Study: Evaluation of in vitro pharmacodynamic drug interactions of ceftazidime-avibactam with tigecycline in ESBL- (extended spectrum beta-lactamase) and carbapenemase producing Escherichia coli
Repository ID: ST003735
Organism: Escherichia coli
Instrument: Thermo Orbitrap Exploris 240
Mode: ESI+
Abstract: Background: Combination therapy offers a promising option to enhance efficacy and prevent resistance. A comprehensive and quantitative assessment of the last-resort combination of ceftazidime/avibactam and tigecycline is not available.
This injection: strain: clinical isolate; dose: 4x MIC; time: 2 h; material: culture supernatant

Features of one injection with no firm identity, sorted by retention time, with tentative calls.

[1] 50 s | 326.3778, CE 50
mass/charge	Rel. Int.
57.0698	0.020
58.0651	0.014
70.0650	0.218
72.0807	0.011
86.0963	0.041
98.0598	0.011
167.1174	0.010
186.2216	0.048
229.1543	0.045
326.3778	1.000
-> Ion formula C22H48N+; adduct and structure open. The spectrum may be mixed.

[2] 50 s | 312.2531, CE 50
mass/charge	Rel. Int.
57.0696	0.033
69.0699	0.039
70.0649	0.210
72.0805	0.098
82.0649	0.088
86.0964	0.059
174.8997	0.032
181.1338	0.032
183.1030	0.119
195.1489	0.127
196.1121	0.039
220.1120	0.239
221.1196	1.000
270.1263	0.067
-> Ion formula C18H34NO3+; adduct and structure open. This scan alone may not settle the call. Some main peaks are unassigned, so the spectrum may be mixed. The spectrum may be mixed.

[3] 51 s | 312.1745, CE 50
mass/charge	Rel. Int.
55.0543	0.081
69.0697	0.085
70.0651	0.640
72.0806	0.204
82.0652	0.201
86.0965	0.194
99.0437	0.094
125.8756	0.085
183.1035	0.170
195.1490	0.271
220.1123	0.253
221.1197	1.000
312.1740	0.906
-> Candidate ion formulas, none certain: C23H22N+, score 0.86. Under C23H22N+: fragment formulas: 220.1123 C16H14N+, 86.0965 C5H12N+, 82.0652 C5H8N+, 72.0806 C4H10N+, 70.0651 C4H8N+, 69.0697 C5H9+, 55.0543 C4H7+. The spectrum may be mixed.

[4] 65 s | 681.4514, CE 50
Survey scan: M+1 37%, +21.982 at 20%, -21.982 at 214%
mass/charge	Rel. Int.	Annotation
140.0680	0.188	C5H11NNaO2+
222.7540	0.126
239.1367	0.163	C10H20N2NaO3+
267.1683	0.214	C12H24N2NaO3+
338.2054	0.731	C15H29N3NaO4+
366.2355	1.000
380.0537	0.165
387.9084	0.141
-> Best ion formula, uncertain: C32H62N6NaO8+. Another ion of the same compound would help confirm this. (p = 0.82)

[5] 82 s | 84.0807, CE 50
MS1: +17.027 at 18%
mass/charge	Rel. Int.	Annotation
41.8028	0.037
56.0494	0.230	C3H6N+ (loss of C2H4)
66.3628	0.027
84.0806	1.000	C5H10N+ (precursor)
-> Ion C5H10N+, likely [M+H]+ of C5H9N; structure open. This scan alone may not settle the call. (p = 0.82).
Candidates, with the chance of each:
- Pentanenitrile, CCCCC#N as [M+H]+: 0.17
- Prolinol, OCC1CCCN1 as [M+H-H2O]+: 0.03
- other: 0.80

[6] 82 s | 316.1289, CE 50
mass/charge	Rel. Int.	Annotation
55.0541	0.077	C4H7+
72.0807	1.000	C4H10N+
86.0963	0.072	C5H12N+
146.0599	0.061	C9H8NO+
171.1490	0.140
-> Best ion formula, uncertain: C16H18N3O4+. (p = 0.75) The spectrum may be mixed.
Candidates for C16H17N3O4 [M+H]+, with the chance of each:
- Asperochramide D, O=C1NC(CC2(O)C(=O)Nc3ccccc32)C(=O)N2CCCC12: 0.18
- other: 0.82

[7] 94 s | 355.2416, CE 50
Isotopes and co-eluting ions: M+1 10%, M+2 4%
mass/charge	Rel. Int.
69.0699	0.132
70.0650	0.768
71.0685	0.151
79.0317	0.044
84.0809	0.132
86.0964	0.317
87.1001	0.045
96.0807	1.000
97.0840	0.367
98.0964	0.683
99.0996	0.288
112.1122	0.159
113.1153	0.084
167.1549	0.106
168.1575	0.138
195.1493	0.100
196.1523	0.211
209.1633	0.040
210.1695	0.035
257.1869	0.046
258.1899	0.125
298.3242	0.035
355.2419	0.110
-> Ion C18H32N3O4+, likely [M+H]+ of C18H31N3O4; structure open. The selected precursor is its M+1 isotope peak. (p = 0.80)

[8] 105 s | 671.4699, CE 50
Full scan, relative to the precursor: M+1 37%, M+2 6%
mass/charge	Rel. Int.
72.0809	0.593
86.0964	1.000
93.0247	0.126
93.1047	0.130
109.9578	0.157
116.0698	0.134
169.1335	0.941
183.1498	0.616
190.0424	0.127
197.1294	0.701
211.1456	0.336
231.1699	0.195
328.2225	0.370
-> Fragments with one fitting formula: 169.1335 C9H17N2O+, 86.0964 C5H12N+, 72.0809 C4H10N+. Possible markers: 86.0964 (leucine or isoleucine immonium).

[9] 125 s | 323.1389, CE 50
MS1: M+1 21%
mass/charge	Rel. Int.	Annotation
68.0491	0.118	C4H6N+
78.0565	0.061
84.0806	0.069	C5H10N+
88.0522	0.062
91.0541	0.161	C7H7+
105.0701	0.203	C8H9+
115.0557	0.063
117.0699	0.080	C9H9+
119.0727	0.451	C8H9N+•
120.0808	0.169	C8H10N+
130.0649	0.723	C9H8N+
132.0444	0.314	C8H6NO+
132.0807	0.151	C9H10N+
144.0805	0.471	C10H10N+
145.0887	0.226	C10H11N+•
146.0605	0.074	C9H8NO+
146.0965	0.088	C10H12N+
158.0596	1.000	C10H8NO+
160.0759	0.161	C10H10NO+
175.0877	0.126
178.0865	0.220	C10H12NO2+
190.0861	0.162	C11H12NO2+
259.1238	0.086
260.1063	0.095	C18H14NO+ (loss of CH5NO2)
277.1325	0.650	C18H17N2O+ (loss of CH2O2)
323.1393	0.258	C19H19N2O3+ (precursor)
-> Ion C19H19N2O3+, likely [M+H]+ of C19H18N2O3; structure open. (p = 0.80)

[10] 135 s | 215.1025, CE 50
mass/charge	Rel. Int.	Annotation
56.0494	0.039
70.0650	1.000	C4H8N+
72.0807	0.034
74.0600	0.036
84.0443	0.031
86.0964	0.092	C5H12N+
137.0708	0.067	C7H9N2O+ (loss of C2H6O3)
-> Ion C9H15N2O4+, likely [M+H]+ of C9H14N2O4; structure open. Likely class: Carboxylic acids and derivatives. (p = 0.85) The spectrum may be mixed.

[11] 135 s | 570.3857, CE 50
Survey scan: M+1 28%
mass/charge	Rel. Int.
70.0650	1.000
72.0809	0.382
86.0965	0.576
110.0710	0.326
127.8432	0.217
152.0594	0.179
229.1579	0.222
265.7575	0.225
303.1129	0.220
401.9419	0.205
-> Fragments with one fitting formula: 110.0710 C5H8N3+, 86.0965 C5H12N+, 72.0809 C4H10N+, 70.0650 C4H8N+. Possible markers: 110.0710 (histidine immonium), 86.0965 (leucine or isoleucine immonium), 70.0650 (proline immonium). Candidate ion formulas, none certain: C28H52N5O7+, score 0.20.

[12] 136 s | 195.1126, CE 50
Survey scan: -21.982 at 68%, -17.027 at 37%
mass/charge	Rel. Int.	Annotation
70.0651	1.000	C4H8N+
76.9304	0.046
84.0443	0.072	C4H6NO+
98.0600	0.440	C5H8NO+ (loss of C5H7NO)
125.0709	0.169	C6H9N2O+ (loss of C4H6O)
135.1539	0.046
149.1072	0.166	C9H13N2+ (loss of CH2O2)
177.1023	0.354	C10H13N2O+ (loss of H2O)
195.1128	0.643	C10H15N2O2+ (precursor)
-> Ion formula C10H15N2O2+; adduct and structure open. This scan alone may not settle the call. (p = 0.97)

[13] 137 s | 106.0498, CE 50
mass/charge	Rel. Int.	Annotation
42.0338	0.127	C2H4N+ (loss of CH2O2 + H2O)
60.0443	1.000	C2H6NO+ (loss of CH2O2)
62.0877	0.051
88.0394	0.098	C3H6NO2+ (loss of H2O)
-> Tentatively SERINE, NC(CO)C(=O)O or a related isomer (C3H7NO3, [M+H]+). Likely class: Carboxylic acids and derivatives. (p = 0.53).
Candidates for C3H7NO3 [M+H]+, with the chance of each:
- SERINE, NC(CO)C(=O)O: 0.42
- other: 0.58

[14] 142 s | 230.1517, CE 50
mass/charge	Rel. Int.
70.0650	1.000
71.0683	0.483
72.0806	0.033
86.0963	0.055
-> Fragments with one fitting formula: 86.0963 C5H12N+, 70.0650 C4H8N+. Possible markers: 70.0650 (proline immonium). The spectrum may be mixed.

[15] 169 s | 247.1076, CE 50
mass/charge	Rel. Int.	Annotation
55.0543	0.083	C4H7+
69.0697	0.078	C5H9+
70.0651	0.220	C4H8N+
72.0807	0.400	C4H10N+
81.0448	0.074	C4H5N2+
82.0524	0.441
82.0652	0.188	C5H8N+
83.0605	0.057	C4H7N2+
84.0443	0.081	C4H6NO+
84.0811	0.046	C5H10N+
86.0963	1.000
87.0996	0.531
88.0965	0.044
88.1033	0.122
91.0544	0.053	C7H7+
93.9437	0.040
100.8514	0.039
102.0546	0.078	C4H8NO2+
108.0559	0.043
110.0713	0.226
120.0806	0.637	C8H10N+
130.0649	0.158	C9H8N+
132.0436	0.040	C8H6NO+
132.0810	0.041	C9H10N+
136.0756	0.157	C8H10NO+
137.0713	0.098	C7H9N2O+
139.0864	0.205	C7H11N2O+
146.0596	0.041	C9H8NO+
151.0862	0.065	C8H11N2O+ (loss of C5H4O2)
158.0599	0.438	C10H8NO+ (loss of C3H7NO2)
160.0753	0.066	C10H10NO+ (loss of C3H5NO2)
167.0818	0.066	C8H11N2O2+ (loss of C5H4O)
174.1033	0.196	C12H14O+•
201.1008	0.227
202.0966	0.117
219.1242	0.718
-> Best ion formula, uncertain: C13H15N2O3+. (p = 0.81) The spectrum may be mixed.

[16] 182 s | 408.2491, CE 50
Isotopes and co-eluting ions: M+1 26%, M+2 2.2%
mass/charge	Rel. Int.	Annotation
86.0964	1.000	C5H12N+
136.0756	0.054	C8H10NO+
199.1805	0.120	C11H23N2O+
-> Tentatively Leu-Ile-Tyr, CCC(C)C(NC(=O)C(N)CC(C)C)C(=O)NC(Cc1ccc(O)cc1)C(=O)O or a related isomer (C21H33N3O5, [M+H]+). Likely class: Polypeptides. (p = 0.52).
Candidates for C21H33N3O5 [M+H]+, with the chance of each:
- Leu-Leu-Tyr, CC(C)CC(N)C(=O)NC(CC(C)C)C(=O)NC(Cc1ccc(O)cc1)C(=O)O: 0.16
- Ile-Leu-Tyr, CCC(C)C(N)C(=O)NC(CC(C)C)C(=O)NC(Cc1ccc(O)cc1)C(=O)O: 0.09
- Leu-Ile-Tyr, CCC(C)C(NC(=O)C(N)CC(C)C)C(=O)NC(Cc1ccc(O)cc1)C(=O)O: 0.06
- Ile-Ile-Tyr, CCC(C)C(N)C(=O)NC(C(=O)NC(Cc1ccc(O)cc1)C(=O)O)C(C)CC: 0.04
- other: 0.65
